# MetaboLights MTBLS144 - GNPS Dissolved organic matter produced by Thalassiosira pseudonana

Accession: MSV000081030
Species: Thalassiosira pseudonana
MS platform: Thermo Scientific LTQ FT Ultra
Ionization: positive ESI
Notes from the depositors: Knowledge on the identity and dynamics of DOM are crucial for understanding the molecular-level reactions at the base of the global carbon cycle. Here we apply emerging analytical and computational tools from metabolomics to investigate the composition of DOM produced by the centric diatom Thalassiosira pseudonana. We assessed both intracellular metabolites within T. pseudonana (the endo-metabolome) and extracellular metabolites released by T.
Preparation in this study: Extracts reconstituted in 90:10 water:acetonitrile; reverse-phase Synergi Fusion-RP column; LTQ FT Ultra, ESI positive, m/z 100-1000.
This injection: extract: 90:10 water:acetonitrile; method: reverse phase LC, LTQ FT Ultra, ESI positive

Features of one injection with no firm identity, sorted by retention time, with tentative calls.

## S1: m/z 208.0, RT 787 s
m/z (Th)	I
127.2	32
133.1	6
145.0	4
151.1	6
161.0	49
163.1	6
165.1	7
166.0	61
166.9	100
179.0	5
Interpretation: Reads as inorganic or metal-containing ion. A better scan would help confirm this.

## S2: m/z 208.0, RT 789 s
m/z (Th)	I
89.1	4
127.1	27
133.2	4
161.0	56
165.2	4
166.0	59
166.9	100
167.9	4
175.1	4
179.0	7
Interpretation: Reads as inorganic or metal-containing ion. A better scan would help confirm this.

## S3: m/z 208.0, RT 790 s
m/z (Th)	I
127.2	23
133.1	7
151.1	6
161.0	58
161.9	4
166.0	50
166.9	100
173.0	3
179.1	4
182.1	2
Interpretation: Reads as inorganic or metal-containing ion. A better scan would help confirm this.

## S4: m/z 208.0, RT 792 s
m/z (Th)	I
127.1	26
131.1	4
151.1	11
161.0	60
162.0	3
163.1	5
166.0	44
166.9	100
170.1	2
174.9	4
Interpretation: Reads as inorganic or metal-containing ion. A better scan would help confirm this.

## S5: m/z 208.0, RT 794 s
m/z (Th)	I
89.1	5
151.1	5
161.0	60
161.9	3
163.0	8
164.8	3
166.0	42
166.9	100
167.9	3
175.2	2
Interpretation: Reads as inorganic or metal-containing ion. A better scan would help confirm this.

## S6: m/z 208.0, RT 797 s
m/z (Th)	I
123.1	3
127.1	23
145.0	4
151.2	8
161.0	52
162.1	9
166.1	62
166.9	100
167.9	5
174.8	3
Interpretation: Reads as inorganic or metal-containing ion. A better scan would help confirm this.

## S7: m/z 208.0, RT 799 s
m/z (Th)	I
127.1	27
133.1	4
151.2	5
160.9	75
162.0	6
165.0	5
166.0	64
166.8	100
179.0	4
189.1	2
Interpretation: Reads as inorganic or metal-containing ion. A better scan would help confirm this.

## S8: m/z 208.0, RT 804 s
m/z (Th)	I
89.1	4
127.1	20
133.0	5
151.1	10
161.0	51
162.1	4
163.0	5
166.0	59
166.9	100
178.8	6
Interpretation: Reads as inorganic or metal-containing ion. A better scan would help confirm this.
